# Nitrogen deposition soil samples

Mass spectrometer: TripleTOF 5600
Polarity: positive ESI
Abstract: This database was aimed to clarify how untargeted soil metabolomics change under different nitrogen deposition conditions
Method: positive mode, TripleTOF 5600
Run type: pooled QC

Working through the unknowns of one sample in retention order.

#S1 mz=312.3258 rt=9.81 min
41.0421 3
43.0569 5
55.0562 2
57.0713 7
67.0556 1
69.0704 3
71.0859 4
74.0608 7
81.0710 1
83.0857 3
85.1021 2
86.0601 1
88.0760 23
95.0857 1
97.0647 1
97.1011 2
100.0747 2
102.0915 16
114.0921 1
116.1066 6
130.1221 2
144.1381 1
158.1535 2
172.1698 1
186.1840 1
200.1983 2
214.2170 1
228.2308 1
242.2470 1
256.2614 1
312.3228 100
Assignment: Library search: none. No confident formula. By mass alone: 97.1011 C7H13+, 88.0760 C4H10NO+, 85.1021 C6H13+, 83.0857 C6H11+, 81.0710 C6H9+, 74.0608 C3H8NO+, 71.0859 C5H11+, 69.0704 C5H9+, 67.0556 C5H7+.

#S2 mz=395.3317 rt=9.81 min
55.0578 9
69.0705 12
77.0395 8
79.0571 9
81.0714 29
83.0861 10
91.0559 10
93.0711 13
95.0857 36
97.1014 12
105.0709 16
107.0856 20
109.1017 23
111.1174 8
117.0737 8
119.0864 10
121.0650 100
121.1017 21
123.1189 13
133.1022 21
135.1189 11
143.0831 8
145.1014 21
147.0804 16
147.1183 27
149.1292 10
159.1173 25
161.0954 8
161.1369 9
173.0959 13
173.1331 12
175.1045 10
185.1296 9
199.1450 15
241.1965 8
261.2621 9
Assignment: Composition C28H43O+; not identified further. A better scan would help confirm this.
Ranked candidates for C28H42O [M+H]+: 24-methylenecholesta-1,4-dien-3-one, C=C(CCC(C)C1CCC2C3CCC4=CC(=O)C=CC4(C)C3CCC12C)C(C)C: 15%; none of these: 85%
Annotated peaks: 241.1965 C18H25+ loss of C10H18O; 173.1331 C13H17+; 173.0959 C12H13O+; 161.0954 C11H13O+; 159.1173 C12H15+; 147.1183 C11H15+; 147.0804 C10H11O+; 145.1014 C11H13+; 133.1022 C10H13+; 121.1017 C9H13+; 121.0650 C8H9O+; 119.0864 C9H11+; 111.1174 C8H15+; 109.1017 C8H13+; 107.0856 C8H11+; 105.0709 C8H9+; 97.1014 C7H13+; 95.0857 C7H11+; 93.0711 C7H9+; 83.0861 C6H11+; 77.0395 C6H5+; 69.0705 C5H9+

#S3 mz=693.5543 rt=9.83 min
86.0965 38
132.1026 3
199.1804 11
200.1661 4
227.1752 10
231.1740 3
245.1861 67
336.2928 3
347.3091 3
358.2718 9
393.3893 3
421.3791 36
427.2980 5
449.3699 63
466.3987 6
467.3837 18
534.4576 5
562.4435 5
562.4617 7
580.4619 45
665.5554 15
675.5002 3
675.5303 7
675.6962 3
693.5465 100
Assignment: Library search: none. Candidate ion formulas, none certain: C37H78N2O7P+ (score 0.12, explains 91%). By mass alone: 86.0965 C5H12N+. Possible markers: 86.0965 (leucine or isoleucine immonium).

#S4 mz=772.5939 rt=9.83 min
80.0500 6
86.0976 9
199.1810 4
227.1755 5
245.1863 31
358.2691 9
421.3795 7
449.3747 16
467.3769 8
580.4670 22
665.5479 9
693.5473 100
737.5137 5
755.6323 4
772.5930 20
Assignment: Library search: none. No confident formula. By mass alone: 86.0976 C5H12N+, 80.0500 C5H6N+.

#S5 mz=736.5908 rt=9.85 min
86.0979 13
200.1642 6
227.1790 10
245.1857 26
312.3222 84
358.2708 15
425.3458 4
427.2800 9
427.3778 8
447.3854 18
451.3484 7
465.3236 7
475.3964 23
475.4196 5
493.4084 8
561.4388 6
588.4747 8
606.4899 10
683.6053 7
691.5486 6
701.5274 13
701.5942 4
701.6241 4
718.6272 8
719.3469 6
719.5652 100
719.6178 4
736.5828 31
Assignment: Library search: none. No confident formula. Losses from the precursor: NH3 to 719.5652. By mass alone: 86.0979 C5H12N+.

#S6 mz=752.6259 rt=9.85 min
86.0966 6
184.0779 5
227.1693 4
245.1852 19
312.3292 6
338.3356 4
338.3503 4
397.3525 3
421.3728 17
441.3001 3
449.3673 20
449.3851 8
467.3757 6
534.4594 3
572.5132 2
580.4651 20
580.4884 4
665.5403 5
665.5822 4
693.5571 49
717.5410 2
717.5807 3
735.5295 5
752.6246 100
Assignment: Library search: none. No confident formula. Losses from the precursor: C3H9N to 693.5571. By mass alone: 86.0966 C5H12N+.

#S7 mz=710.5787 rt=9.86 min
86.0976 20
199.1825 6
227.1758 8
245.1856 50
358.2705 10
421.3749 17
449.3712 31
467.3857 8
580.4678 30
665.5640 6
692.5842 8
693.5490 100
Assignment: Ion formula probably C39H76N5O6+.
Annotated peaks: 693.5490 C39H73N4O6+ loss of NH3; 580.4678 C33H62N3O5+ loss of C6H14N2O; 467.3857 C27H51N2O4+; 421.3749 C21H49N4O4+; 358.2705 C18H36N3O4+; 245.1856 C12H25N2O3+; 227.1758 C12H23N2O2+; 86.0976 C5H12N+

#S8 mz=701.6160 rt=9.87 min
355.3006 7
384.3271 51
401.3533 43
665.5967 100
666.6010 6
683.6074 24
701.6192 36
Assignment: [M+H]+ of C44H80N2O4; a weak lead is CCCCCCC(O)CCCCCCCCCCC(=O)NCc1cccc(CNC(=O)CCCCCCCCCCC(O)CCCCCC)c1 or something close to it. Class: Fatty Acyls.
Ranked candidates for C44H80N2O4 [M+H]+: CCCCCCC(O)CCCCCCCCCCC(=O)NCc1cccc(CNC(=O)CCCCCCCCCCC(O)CCCCCC)c1: 55%; CCCCCCC(O)CCCCCCCCCCC(=O)NCc1ccc(CNC(=O)CCCCCCCCCCC(O)CCCCCC)cc1: 5%; none of these: 40%
Annotated peaks: 701.6192 C44H81N2O4+ precursor; 683.6074 C44H79N2O3+ loss of H2O; 665.5967 C44H77N2O2+ loss of 2 H2O; 401.3533 C26H45N2O+; 384.3271 C26H42NO+; 355.3006 C25H39O+
